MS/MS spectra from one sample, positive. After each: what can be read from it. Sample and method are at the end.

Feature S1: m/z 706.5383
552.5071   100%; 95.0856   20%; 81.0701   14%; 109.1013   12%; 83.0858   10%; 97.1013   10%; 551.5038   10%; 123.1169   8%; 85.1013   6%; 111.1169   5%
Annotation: Ion formula C38H77NO8P+; adduct and structure open. Retention time: 5.5 min.

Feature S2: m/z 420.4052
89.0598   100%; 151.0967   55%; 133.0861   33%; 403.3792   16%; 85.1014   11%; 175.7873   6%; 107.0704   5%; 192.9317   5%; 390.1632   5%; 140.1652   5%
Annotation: Tentatively 2-[2-(2-octadecoxyethoxy)ethoxy]ethanol, CCCCCCCCCCCCCCCCCCOCCOCCOCCO or a related isomer (C24H50O4, [M+NH4]+). Likely class: Organooxygen compounds. (p = 0.65). Retention time: 6.2 min.
Chance of each structure for C24H50O4 [M+NH4]+: 2-[2-(2-octadecoxyethoxy)ethoxy]ethanol, CCCCCCCCCCCCCCCCCCOCCOCCOCCO (0.65); CC(C)CCCCCCCCCCCCCCCOCCOCCOCCO (in silico) (0.03); none of these (0.32)
Fragment ions: 403.3792: C24H51O4+; 151.0967: C6H15O4+; 107.0704: C4H11O3+; 85.1014: C6H13+

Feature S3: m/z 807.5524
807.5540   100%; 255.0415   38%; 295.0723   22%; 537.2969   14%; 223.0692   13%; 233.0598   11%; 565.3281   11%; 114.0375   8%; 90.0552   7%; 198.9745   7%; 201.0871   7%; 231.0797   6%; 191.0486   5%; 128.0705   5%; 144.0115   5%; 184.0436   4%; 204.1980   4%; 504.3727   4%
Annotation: Small ions: 128.0705 C6H10NO2+, 90.0552 C3H8NO2+. No confident formula. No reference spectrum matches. Retention time: 6.4 min.

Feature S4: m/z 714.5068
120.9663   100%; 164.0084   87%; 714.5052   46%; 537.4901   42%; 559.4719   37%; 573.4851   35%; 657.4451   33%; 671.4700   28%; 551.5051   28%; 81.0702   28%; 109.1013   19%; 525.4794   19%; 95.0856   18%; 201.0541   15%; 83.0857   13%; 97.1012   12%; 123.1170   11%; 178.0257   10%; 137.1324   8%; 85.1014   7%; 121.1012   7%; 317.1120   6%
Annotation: Ion formula C37H74NNaO8P+; adduct and structure open. Likely class: Glycerophospholipids. (p = 0.97). Retention time: 6.7 min.
Fragment ions: 714.5052: precursor; 657.4451: C34H67NaO8P+; 573.4851: C35H66NaO4+; 551.5051: C35H67O4+; 537.4901: C34H65O4+; 317.1120: C12H23NaO6P+; 201.0541: C12H9O3+; 164.0084: C2H8NNaO4P+; 137.1324: C10H17+; 123.1170: C9H15+; 121.1012: C9H13+; 109.1013: C8H13+; 97.1012: C7H13+; 95.0856: C7H11+; 85.1014: C6H13+; 83.0857: C6H11+; 81.0702: C6H9+

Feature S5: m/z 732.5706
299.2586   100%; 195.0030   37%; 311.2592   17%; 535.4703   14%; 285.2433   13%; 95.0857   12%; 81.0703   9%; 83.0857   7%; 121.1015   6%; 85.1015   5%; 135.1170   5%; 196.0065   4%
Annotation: Small ions: 121.1015 C9H13+, 95.0857 C7H11+, 85.1015 C6H13+, 83.0857 C6H11+, 81.0703 C6H9+. No confident formula. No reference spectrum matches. Retention time: 6.8 min.

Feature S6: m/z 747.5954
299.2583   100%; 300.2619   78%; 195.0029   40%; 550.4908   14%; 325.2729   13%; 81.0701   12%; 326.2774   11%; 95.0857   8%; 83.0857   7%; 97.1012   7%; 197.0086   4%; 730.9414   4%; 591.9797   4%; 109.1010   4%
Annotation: Small ions: 97.1012 C7H13+, 95.0857 C7H11+, 83.0857 C6H11+, 81.0701 C6H9+. No confident formula. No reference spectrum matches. Retention time: 7.0 min.

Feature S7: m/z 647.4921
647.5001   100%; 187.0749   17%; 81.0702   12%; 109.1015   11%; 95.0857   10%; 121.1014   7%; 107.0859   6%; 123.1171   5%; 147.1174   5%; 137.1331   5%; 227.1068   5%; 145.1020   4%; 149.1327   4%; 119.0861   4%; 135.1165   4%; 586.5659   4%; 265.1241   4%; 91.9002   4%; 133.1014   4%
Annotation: Small ions: 149.1327 C11H17+, 147.1174 C11H15+, 145.1020 C11H13+, 137.1331 C10H17+, 135.1165 C10H15+, 133.1014 C10H13+, 123.1171 C9H15+, 121.1014 C9H13+, 119.0861 C9H11+, 109.1015 C8H13+, 107.0859 C8H11+, 95.0857 C7H11+, 81.0702 C6H9+. No confident formula. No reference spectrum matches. Retention time: 7.4 min.

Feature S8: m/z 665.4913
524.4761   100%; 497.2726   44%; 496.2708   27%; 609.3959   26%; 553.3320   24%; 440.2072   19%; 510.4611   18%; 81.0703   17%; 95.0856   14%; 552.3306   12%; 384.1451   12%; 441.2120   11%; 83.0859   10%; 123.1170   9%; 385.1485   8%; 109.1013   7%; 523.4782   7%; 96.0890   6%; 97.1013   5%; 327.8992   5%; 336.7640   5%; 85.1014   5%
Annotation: Small ions: 123.1170 C9H15+, 109.1013 C8H13+, 97.1013 C7H13+, 95.0856 C7H11+, 83.0859 C6H11+, 81.0703 C6H9+. No confident formula. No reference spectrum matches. Retention time: 7.5 min.

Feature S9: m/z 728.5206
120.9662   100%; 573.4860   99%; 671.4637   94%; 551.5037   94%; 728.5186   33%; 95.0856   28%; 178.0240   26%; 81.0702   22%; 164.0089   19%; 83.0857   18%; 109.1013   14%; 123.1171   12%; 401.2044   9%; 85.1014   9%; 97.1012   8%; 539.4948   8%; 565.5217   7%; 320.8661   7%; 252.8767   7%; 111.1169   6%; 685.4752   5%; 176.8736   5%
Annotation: Ion formula C38H76NNaO8P+; adduct and structure open. Likely class: Glycerophospholipids. (p = 0.97). Retention time: 7.7 min.
Fragment ions: 728.5186: precursor; 671.4637: C35H69NaO8P+; 573.4860: C35H66NaO4+; 565.5217: C36H69O4+; 178.0240: C3H10NNaO4P+; 164.0089: C2H8NNaO4P+; 123.1171: C9H15+; 111.1169: C8H15+; 109.1013: C8H13+; 97.1012: C7H13+; 95.0856: C7H11+; 85.1014: C6H13+; 83.0857: C6H11+; 81.0702: C6H9+

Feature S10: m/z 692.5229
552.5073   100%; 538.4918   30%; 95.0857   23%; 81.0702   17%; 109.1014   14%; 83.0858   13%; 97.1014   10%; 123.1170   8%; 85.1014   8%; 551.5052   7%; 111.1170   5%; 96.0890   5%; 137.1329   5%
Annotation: Ion formula C37H75NO8P+; adduct and structure open. Retention time: 7.7 min.

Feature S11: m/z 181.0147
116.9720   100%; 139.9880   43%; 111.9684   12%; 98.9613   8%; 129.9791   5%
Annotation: Reads as inorganic or metal-containing ion. (p = 0.80). Retention time: 7.8 min.

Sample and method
Organism: Bacillus subtilis
Instrument: Q Exactive
Study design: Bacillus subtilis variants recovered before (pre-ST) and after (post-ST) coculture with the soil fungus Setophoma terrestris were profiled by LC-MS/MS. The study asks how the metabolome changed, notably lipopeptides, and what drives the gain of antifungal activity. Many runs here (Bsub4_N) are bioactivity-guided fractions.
Data set: Bacillus-Fungus interaction IV
